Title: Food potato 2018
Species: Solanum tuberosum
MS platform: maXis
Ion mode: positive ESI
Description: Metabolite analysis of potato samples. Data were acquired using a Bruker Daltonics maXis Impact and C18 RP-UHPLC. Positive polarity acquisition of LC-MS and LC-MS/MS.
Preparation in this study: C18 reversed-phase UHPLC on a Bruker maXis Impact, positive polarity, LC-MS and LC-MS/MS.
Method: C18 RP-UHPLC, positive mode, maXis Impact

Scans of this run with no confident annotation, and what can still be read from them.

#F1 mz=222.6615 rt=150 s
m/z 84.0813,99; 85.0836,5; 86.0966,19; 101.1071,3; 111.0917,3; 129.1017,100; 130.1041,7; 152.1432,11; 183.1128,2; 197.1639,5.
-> Not annotated.

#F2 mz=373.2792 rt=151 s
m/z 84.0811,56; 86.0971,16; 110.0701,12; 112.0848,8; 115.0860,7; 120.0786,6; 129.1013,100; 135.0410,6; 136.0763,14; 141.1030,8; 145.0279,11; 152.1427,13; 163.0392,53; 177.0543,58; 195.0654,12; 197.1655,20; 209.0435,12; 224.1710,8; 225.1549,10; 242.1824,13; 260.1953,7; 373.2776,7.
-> By mass alone: 152.1427 C10H18N+, 141.1030 C7H13N2O+, 115.0860 C5H11N2O+, 86.0971 C5H12N+, 84.0811 C5H10N+.

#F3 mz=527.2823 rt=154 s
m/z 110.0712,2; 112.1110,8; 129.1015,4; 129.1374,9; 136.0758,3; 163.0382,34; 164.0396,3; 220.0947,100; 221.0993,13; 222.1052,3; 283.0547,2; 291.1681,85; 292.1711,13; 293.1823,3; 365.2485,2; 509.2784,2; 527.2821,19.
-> Tentatively O=C(C=Cc1ccc(O)c(O)c1)NCCCNCCCCNCCCNC(=O)C=Cc1ccc(O)c(O)c1 (C28H38N4O6, [M+H]+). Confidence 0.64.
Candidates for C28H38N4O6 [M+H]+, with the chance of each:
  64% O=C(C=Cc1ccc(O)c(O)c1)NCCCNCCCCNCCCNC(=O)C=Cc1ccc(O)c(O)c1
  4% NCCCNCCCCN(CCCNC(=O)C=Cc1ccc(O)c(O)c1)C(=O)C=Cc1ccc(O)c(O)c1
  4% NCCCN(CCCCN(CCCN)C(=O)C=Cc1ccc(O)c(O)c1)C(=O)C=Cc1ccc(O)c(O)c1
  28% none of these
Assigned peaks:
  163.0382 C9H7O3+
  527.2821 C28H39N4O6+ (precursor)

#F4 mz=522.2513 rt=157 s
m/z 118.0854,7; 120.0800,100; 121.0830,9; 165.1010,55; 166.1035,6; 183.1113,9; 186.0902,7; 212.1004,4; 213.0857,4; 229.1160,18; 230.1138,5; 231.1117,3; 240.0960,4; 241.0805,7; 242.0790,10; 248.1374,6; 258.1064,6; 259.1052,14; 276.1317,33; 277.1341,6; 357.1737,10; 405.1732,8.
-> By mass alone: 118.0854 C5H12NO2+.

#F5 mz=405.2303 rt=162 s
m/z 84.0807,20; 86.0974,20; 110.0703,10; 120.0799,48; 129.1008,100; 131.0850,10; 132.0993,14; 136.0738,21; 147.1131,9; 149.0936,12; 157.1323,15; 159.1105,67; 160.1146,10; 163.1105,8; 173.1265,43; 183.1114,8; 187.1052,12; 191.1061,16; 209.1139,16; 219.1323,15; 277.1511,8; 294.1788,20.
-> By mass alone: 131.0850 C10H11+, 84.0807 C5H10N+.

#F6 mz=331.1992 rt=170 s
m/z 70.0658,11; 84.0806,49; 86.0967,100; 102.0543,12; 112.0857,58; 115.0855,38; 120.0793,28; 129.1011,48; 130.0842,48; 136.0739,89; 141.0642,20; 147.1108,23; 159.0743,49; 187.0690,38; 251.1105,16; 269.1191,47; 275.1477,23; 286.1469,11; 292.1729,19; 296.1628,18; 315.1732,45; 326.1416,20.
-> Precursor loses H2O + NH3 to 296.1628. By mass alone: 102.0543 C4H8NO2+, 86.0967 C5H12N+, 84.0806 C5H10N+, 70.0658 C4H8N+.

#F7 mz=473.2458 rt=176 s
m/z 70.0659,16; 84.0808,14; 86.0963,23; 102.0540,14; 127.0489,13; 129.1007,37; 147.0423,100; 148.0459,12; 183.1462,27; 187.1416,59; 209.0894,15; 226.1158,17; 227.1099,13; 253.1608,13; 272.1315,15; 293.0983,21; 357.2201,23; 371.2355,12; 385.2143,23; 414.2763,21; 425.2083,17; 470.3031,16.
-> By mass alone: 102.0540 C4H8NO2+, 86.0963 C5H12N+, 84.0808 C5H10N+, 70.0659 C4H8N+.

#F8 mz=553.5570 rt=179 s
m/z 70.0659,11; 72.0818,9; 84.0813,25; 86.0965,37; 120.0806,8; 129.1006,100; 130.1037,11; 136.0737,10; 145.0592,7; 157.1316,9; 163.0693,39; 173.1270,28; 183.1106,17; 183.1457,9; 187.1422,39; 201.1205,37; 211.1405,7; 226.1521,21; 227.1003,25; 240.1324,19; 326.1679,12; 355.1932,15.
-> By mass alone: 86.0965 C5H12N+, 84.0813 C5H10N+, 70.0659 C4H8N+.

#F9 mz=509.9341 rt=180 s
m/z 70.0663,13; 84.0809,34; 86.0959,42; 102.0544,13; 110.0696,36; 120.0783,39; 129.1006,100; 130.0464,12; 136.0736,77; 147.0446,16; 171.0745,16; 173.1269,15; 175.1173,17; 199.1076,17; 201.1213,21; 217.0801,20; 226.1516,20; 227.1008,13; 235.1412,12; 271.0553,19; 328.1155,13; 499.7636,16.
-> By mass alone: 102.0544 C4H8NO2+, 86.0959 C5H12N+, 84.0809 C5H10N+.

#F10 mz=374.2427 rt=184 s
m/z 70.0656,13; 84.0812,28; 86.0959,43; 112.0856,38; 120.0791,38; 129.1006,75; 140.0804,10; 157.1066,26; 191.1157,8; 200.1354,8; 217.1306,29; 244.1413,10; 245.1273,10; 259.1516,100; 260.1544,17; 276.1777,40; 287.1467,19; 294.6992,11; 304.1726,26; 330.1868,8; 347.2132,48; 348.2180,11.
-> By mass alone: 86.0959 C5H12N+, 84.0812 C5H10N+, 70.0656 C4H8N+.

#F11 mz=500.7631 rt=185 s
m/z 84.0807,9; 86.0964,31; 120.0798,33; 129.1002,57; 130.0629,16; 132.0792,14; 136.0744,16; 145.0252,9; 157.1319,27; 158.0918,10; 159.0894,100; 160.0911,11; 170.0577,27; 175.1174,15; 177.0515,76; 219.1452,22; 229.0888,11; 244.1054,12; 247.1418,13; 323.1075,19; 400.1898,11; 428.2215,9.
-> By mass alone: 158.0918 C6H12N3O2+, 86.0964 C5H12N+, 84.0807 C5H10N+.

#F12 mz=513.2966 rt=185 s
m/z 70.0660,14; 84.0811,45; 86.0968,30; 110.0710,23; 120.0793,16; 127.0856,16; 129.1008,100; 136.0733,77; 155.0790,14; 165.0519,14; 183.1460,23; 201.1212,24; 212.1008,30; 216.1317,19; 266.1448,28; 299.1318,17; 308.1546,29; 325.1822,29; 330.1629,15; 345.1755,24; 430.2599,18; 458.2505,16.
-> By mass alone: 110.0710 C5H8N3+, 86.0968 C5H12N+, 84.0811 C5H10N+.

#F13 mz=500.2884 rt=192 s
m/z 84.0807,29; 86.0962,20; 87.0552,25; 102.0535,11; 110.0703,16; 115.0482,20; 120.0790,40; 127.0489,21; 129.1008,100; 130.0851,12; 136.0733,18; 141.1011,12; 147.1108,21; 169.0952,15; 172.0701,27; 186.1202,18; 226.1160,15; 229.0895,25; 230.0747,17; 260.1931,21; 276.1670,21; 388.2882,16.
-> By mass alone: 87.0552 C3H7N2O+, 86.0962 C5H12N+, 84.0807 C5H10N+.

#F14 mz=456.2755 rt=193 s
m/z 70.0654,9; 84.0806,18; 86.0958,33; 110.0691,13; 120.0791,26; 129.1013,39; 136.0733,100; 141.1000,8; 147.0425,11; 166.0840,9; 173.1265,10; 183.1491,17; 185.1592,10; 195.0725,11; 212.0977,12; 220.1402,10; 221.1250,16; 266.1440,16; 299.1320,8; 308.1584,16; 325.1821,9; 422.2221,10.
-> By mass alone: 86.0958 C5H12N+, 84.0806 C5H10N+, 70.0654 C4H8N+.

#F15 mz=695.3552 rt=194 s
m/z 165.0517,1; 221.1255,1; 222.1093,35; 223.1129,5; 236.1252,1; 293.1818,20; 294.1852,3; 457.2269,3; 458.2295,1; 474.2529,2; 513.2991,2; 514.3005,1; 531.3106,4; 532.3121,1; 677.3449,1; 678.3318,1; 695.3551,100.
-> Ion formula probably C37H49N4O9+. The selected precursor is its M+2 isotope peak. Confidence 0.58.

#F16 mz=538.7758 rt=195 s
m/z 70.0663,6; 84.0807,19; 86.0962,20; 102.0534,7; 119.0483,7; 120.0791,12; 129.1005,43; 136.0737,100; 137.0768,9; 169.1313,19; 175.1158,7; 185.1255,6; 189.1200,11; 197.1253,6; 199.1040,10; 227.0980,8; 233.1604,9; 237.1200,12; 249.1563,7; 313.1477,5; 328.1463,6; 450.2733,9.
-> By mass alone: 86.0962 C5H12N+, 84.0807 C5H10N+.

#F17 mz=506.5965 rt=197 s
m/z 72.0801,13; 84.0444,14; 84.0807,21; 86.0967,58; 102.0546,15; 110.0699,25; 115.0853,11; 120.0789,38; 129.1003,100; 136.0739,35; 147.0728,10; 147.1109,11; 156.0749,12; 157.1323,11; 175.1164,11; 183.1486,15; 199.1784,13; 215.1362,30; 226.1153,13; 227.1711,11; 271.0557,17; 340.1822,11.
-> By mass alone: 102.0546 C4H8NO2+, 86.0967 C5H12N+, 84.0807 C5H10N+, 84.0444 C4H6NO+, 72.0801 C4H10N+.

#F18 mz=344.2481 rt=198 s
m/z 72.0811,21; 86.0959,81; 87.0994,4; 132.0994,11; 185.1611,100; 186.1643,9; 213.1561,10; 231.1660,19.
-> By mass alone: 86.0959 C5H12N+, 72.0811 C4H10N+.

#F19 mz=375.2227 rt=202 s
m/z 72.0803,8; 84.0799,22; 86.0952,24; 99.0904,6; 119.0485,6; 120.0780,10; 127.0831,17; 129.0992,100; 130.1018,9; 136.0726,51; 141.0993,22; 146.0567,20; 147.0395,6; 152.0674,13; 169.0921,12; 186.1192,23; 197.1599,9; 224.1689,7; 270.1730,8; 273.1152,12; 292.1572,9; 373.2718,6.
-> By mass alone: 84.0799 C5H10N+, 72.0803 C4H10N+.

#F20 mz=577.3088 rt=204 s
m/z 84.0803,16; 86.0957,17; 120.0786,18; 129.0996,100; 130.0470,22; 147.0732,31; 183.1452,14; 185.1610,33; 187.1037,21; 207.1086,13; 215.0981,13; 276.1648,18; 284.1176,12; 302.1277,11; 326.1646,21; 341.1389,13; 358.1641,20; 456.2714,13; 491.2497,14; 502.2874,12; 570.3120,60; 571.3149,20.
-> By mass alone: 86.0957 C5H12N+, 84.0803 C5H10N+.

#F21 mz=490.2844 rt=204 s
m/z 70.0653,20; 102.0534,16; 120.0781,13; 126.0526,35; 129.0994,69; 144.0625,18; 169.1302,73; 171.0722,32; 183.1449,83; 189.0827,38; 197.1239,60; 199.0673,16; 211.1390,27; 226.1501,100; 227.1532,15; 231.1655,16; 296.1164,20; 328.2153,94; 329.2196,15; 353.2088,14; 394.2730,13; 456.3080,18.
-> By mass alone: 70.0653 C4H8N+.

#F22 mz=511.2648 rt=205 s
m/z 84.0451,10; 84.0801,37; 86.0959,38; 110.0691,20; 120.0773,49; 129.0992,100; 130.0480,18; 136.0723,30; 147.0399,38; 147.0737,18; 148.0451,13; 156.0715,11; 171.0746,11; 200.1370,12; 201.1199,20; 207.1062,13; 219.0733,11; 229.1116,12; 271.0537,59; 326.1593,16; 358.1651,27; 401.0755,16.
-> By mass alone: 86.0959 C5H12N+, 84.0801 C5H10N+, 84.0451 C4H6NO+.
